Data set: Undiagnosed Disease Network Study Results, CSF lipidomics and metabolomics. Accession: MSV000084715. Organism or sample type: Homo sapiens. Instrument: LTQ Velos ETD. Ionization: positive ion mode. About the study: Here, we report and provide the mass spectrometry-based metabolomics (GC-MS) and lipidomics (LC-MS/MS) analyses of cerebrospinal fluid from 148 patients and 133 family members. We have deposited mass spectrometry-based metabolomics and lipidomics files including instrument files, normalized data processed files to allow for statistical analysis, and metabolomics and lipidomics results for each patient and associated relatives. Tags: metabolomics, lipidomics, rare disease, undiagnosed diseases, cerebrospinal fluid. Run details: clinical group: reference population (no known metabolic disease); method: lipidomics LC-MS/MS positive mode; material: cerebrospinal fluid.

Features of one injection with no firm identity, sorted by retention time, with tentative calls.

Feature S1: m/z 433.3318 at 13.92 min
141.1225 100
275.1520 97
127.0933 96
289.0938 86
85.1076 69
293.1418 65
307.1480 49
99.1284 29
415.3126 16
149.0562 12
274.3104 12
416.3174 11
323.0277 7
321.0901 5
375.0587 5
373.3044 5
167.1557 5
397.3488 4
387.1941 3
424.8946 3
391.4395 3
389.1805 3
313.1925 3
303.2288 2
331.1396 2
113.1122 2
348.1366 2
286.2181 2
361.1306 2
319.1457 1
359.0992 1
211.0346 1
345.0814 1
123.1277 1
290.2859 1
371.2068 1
Tentative composition C27H45O4+. This scan alone may not settle the call. Some main peaks are unassigned, so the spectrum may be mixed.

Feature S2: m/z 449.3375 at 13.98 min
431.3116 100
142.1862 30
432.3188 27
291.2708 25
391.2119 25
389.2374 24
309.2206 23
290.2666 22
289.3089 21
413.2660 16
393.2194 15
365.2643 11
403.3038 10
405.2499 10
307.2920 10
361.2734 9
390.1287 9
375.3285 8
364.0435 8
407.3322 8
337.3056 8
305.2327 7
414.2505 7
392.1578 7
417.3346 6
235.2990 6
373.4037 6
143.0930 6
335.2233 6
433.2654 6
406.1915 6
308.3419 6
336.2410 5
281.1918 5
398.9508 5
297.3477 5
Tentative composition C26H45N2O4+. This scan alone may not settle the call. Some main peaks are unassigned, so the spectrum may be mixed.

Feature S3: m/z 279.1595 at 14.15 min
149.0237 100 C8H5O3+
279.1568 4 precursor
121.9668 2
187.1169 1
Likely formula C16H22O4 ([M+H]+, ion C16H23O4+). Likely class: Benzene and substituted derivatives.
Possible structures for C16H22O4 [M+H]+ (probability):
  Dibutyl phthalate, CCCCOC(=O)c1ccccc1C(=O)OCCCC, p=30%
  Diisobutyl phthalate, CC(C)COC(=O)c1ccccc1C(=O)OCC(C)C, p=6%
  Octyl hydrogen phthalate, CCCCCCCCOC(=O)c1ccccc1C(=O)O, p=5%
  none of these, p=59%

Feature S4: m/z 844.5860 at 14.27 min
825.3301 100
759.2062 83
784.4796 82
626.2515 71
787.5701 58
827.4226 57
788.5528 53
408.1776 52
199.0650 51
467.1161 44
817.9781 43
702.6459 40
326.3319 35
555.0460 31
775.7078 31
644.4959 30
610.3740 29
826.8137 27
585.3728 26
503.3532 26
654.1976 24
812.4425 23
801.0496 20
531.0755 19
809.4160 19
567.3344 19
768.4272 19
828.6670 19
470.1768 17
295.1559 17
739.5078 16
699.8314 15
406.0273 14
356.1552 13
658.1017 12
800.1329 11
Tentative composition C49H83NO8P+.

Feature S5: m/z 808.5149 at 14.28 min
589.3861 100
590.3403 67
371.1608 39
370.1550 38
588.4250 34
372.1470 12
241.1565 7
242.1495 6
Tentative composition C48H69N3NaO6+. The selected precursor is its M+2 isotope peak.

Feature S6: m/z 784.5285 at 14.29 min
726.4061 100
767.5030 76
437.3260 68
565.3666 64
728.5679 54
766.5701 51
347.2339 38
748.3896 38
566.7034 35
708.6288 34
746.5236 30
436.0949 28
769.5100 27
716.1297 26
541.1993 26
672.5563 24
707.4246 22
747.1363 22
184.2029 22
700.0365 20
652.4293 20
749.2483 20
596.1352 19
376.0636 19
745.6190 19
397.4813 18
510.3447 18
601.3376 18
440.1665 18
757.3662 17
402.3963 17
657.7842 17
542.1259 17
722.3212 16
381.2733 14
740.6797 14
Tentative composition C48H70N3O6+. This ion alone may not settle the call.

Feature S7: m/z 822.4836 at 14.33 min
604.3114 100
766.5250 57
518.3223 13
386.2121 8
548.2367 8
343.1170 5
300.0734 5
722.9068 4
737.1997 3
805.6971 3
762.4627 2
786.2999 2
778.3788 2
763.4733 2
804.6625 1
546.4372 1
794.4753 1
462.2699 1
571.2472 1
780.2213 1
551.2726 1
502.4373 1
Tentative composition C48H69KN3O6+. This ion alone may not settle the call.

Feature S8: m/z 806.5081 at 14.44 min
588.3040 100 C32H43N3NaO6+
370.1442 47 C24H20NO3+
241.0916 7
Likely formula C48H69N3O6 ([M+Na]+, ion C48H69N3NaO6+). Likely class: Benzene and substituted derivatives. This scan alone may not settle the call.
Possible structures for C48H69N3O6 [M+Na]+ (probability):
  Irganox 3114, CC(C)(C)c1cc(Cn2c(=O)n(Cc3cc(C(C)(C)C)c(O)c(C(C)(C)C)c3)c(=O)n(Cc3cc(C(C)(C)C)c(O)c(C(C)(C)C)c3)c2=O)cc(C(C)(C)C)c1O, p=30%
  none of these, p=70%

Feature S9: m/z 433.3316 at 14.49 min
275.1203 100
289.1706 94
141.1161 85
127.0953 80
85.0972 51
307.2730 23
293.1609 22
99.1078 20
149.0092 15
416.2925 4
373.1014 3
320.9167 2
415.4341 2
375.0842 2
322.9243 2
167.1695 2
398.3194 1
Tentative composition C27H45O4+. This scan alone may not settle the call. Some main peaks are unassigned, so the spectrum may be mixed.

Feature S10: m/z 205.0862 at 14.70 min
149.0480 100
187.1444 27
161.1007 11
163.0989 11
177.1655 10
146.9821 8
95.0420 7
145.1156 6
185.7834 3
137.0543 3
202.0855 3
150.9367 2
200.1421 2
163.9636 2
Tentative composition C12H13O3+. This scan alone may not settle the call. Some main peaks are unassigned, so the spectrum may be mixed.

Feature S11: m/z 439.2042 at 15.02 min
383.1416 100 C22H24O4P+ loss of C4H8
327.0787 60 C18H16O4P+
439.2036 54 precursor
Likely formula C26H31O4P ([M+H]+, ion C26H32O4P+).
Possible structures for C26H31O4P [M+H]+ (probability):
  bis(4-tert-butylphenyl) phenyl phosphate, CC(C)(C)c1ccc(OP(=O)(Oc2ccccc2)Oc2ccc(C(C)(C)C)cc2)cc1, p=30%
  bis(2-tert-butylphenyl) phenyl phosphate, CC(C)(C)c1ccccc1OP(=O)(Oc1ccccc1)Oc1ccccc1C(C)(C)C, p=12%
  (2,4-ditert-butylphenyl) diphenyl phosphate, CC(C)(C)c1ccc(OP(=O)(Oc2ccccc2)Oc2ccccc2)c(C(C)(C)C)c1, p=3%
  none of these, p=55%

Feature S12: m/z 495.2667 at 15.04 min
439.2042 100 C26H32O4P+ loss of C4H8
383.1415 67 C22H24O4P+
327.0786 16 C18H16O4P+
495.2599 4
[M+H]+ of C30H39O4P; best candidate, uncertain: tris(4-tert-butylphenyl) phosphate, CC(C)(C)c1ccc(OP(=O)(Oc2ccc(C(C)(C)C)cc2)Oc2ccc(C(C)(C)C)cc2)cc1. Likely class: Organic phosphoric acids and derivatives.
Possible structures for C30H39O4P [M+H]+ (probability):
  tris(4-tert-butylphenyl) phosphate, CC(C)(C)c1ccc(OP(=O)(Oc2ccc(C(C)(C)C)cc2)Oc2ccc(C(C)(C)C)cc2)cc1, p=53%
  Tris(tert-butylphenyl) phosphate, CC(C)(C)c1ccccc1OP(=O)(Oc1ccccc1C(C)(C)C)Oc1ccccc1C(C)(C)C, p=9%
  tris[4-(2-methylpropyl)phenyl] phosphate, CC(C)Cc1ccc(OP(=O)(Oc2ccc(CC(C)C)cc2)Oc2ccc(CC(C)C)cc2)cc1, p=6%
  none of these, p=32%

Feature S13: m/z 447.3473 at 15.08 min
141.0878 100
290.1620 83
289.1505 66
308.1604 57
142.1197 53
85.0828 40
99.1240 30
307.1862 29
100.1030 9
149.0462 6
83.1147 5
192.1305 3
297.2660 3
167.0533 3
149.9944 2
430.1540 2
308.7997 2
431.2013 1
Tentative composition C28H47O4+. This scan alone may not settle the call. Some main peaks are unassigned, so the spectrum may be mixed.

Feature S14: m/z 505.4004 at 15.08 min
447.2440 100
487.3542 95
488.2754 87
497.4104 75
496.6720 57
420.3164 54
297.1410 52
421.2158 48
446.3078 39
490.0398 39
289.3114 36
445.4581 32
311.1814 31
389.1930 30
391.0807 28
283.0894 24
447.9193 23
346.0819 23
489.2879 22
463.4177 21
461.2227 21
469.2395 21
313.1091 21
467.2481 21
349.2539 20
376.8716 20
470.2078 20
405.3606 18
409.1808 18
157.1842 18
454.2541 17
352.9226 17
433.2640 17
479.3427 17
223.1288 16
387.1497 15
Tentative composition C30H53N2O4+. This scan alone may not settle the call. Some main peaks are unassigned, so the spectrum may be mixed.

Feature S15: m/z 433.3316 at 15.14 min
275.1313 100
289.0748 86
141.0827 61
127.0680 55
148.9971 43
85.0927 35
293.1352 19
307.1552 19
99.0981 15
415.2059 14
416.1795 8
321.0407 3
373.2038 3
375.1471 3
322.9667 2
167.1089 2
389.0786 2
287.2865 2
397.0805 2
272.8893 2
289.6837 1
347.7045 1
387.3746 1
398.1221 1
Tentative composition C27H45O4+. This scan alone may not settle the call. Some main peaks are unassigned, so the spectrum may be mixed.

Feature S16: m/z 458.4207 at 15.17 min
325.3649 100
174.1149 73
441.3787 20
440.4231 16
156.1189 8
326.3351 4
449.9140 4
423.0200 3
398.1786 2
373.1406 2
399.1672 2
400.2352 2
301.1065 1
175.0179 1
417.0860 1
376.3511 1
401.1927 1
The ion is C27H56NO4+. This scan alone may not settle the call.
